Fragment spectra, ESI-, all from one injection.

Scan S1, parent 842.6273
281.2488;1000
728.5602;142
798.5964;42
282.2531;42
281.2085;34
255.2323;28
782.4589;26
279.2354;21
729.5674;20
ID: Tentative composition C47H89NO9P-. This ion alone may not settle the call. Confidence 0.52. Retention time: 16.4 min. Energy setting: 30.
Annotated peaks: 281.2488 = C18H33O2-; 728.5602 = C41H79NO7P-

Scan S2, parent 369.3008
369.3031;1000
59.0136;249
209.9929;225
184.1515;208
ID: The ion is C22H41O4-. The spectrum may be mixed. Retention time: 16.8 min. Energy setting: 30.

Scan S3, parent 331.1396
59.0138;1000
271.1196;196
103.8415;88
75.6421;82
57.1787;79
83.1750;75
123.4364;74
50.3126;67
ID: The ion is C15H23O8-. Confidence 0.98. Retention time: 16.2 min. Energy setting: 30.
Annotated peaks: 59.0138 = C2H3O2-; 271.1196 = C13H19O6- (C2H4O2 lost)

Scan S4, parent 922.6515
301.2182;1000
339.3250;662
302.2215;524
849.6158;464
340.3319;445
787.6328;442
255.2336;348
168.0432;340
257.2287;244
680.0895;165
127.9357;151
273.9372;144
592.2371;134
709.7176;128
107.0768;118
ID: Tentative composition C52H93NO10P-. This scan alone may not settle the call. Retention time: 16.2 min. Energy setting: 30.

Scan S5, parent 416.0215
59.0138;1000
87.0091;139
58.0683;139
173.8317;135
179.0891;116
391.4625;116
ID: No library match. Candidate ion formulas, none certain: C13H10N3O13-, score 0.11. The spectrum may be mixed. Retention time: 15.9 min. Energy setting: 30.

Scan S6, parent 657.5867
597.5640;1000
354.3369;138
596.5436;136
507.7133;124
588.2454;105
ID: Reads as inorganic or metal-containing ion. Confidence 0.65. The spectrum may be mixed. Retention time: 15.8 min. Energy setting: 30.

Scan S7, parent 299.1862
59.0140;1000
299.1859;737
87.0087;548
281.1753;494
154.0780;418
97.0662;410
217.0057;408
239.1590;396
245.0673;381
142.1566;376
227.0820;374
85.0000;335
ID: Tentative composition C16H27O5-. Confidence 0.74. The spectrum may be mixed. Retention time: 16.0 min. Energy setting: 30.
Annotated peaks: 59.0140 = C2H3O2-; 87.0087 = C3H3O3-; 97.0662 = C6H9O-; 154.0780 = C12H10-•; 281.1753 = C16H25O4- (H2O lost); 299.1859 = C16H27O5- precursor

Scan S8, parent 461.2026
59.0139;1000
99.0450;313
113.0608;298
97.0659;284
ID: Tentative composition C21H33O11-. Confidence 0.51. The spectrum may be mixed. Retention time: 16.5 min. Energy setting: 30.
Annotated peaks: 59.0139 = C2H3O2-; 97.0659 = C6H9O-; 99.0450 = C5H7O2-; 113.0608 = C6H9O2-

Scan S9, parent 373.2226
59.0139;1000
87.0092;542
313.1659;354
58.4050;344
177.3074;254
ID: The ion is C19H33O7-. Confidence 0.91. The spectrum may be mixed. Retention time: 15.8 min. Energy setting: 30.
Annotated peaks: 59.0139 = C2H3O2-; 87.0092 = C3H3O3-; 313.1659 = C16H25O6- (C3H8O lost)

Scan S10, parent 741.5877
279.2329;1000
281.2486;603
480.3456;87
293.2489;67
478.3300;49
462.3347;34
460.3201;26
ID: Tentative composition C43H81O9-. This ion alone may not settle the call. Confidence 0.51. Retention time: 16.5 min. Energy setting: 30.
Annotated peaks: 279.2329 = C18H31O2-; 281.2486 = C18H33O2-; 293.2489 = C19H33O2-

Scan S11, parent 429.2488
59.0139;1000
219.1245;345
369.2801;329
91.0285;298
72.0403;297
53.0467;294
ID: Tentative composition C22H37O8-. This scan alone may not settle the call. Confidence 0.83. The spectrum may be mixed. Retention time: 16.2 min. Energy setting: 30.
Annotated peaks: 59.0139 = C2H3O2-; 219.1245 = C10H19O5-

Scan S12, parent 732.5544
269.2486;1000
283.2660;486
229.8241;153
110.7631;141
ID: Likely formula C40H80NO8P ([M-H]-, ion C40H79NO8P-). Confidence 0.75. Retention time: 16.4 min. Energy setting: 30.
Annotated peaks: 269.2486 = C17H33O2-

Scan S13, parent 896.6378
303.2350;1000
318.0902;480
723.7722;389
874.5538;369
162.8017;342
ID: The ion is C50H91NO10P-. Retention time: 15.7 min. Energy setting: 30.

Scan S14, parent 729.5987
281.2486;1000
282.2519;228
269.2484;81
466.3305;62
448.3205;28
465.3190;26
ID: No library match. Candidate ion formulas, none certain: C41H81N2O8-, score 0.39. The spectrum may be mixed. Retention time: 16.7 min. Energy setting: 30.

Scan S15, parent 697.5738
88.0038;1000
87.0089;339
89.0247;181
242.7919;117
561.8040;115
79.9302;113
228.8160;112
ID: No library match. Candidate ion formulas, none certain: C40H77N2O7-, score 0.29. Retention time: 16.6 min. Energy setting: 30.

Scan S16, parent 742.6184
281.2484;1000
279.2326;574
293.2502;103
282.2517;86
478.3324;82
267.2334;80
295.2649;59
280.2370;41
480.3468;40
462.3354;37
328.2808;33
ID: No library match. Candidate ion formulas, none certain: C43H84NO8-, score 0.85. Under C43H84NO8-: assigned ions: 295.2649 C19H35O2-, 281.2484 C18H33O2-, 279.2326 C18H31O2-, 267.2334 C17H31O2-. The spectrum may be mixed. Retention time: 16.6 min. Energy setting: 30.

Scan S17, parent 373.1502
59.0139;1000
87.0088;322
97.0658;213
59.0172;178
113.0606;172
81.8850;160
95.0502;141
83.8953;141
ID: Tentative composition C17H25O9-. Confidence 0.81. The spectrum may be mixed. Retention time: 16.4 min. Energy setting: 30.
Annotated peaks: 59.0139 = C2H3O2-; 87.0088 = C3H3O3-; 95.0502 = C6H7O-; 97.0658 = C6H9O-; 113.0606 = C6H9O2-

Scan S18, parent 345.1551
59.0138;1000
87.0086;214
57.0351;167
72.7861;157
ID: The ion is C16H25O8-. Confidence 0.97. The spectrum may be mixed. Retention time: 15.3 min. Energy setting: 30.
Annotated peaks: 57.0351 = C3H5O-; 59.0138 = C2H3O2-; 87.0086 = C3H3O3-

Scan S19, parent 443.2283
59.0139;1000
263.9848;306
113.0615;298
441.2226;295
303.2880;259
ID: Tentative composition C22H35O9-. This ion alone may not settle the call. Confidence 0.81. The spectrum may be mixed. Retention time: 15.5 min. Energy setting: 30.
Annotated peaks: 59.0139 = C2H3O2-; 113.0615 = C6H9O2-

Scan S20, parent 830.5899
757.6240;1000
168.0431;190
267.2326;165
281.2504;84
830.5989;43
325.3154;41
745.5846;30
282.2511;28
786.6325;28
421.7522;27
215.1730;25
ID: Tentative composition C45H85NO10P-. This ion alone may not settle the call. Retention time: 15.9 min. Energy setting: 30.

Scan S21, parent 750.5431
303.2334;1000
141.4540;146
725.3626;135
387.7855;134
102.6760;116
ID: Likely formula C43H78NO7P ([M-H]-, ion C43H77NO7P-). Confidence 0.74. Retention time: 15.4 min. Energy setting: 30.
Annotated peaks: 303.2334 = C20H31O2-

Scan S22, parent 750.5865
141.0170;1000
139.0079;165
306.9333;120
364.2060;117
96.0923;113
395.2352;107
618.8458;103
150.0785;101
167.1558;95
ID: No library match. No confident formula. Retention time: 16.6 min. Energy setting: 30.

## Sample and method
Mass spectrometer: Thermo Orbitrap ID-X Tribrid
Run type: pooled QC
Method: negative mode lipidomics, C18
Run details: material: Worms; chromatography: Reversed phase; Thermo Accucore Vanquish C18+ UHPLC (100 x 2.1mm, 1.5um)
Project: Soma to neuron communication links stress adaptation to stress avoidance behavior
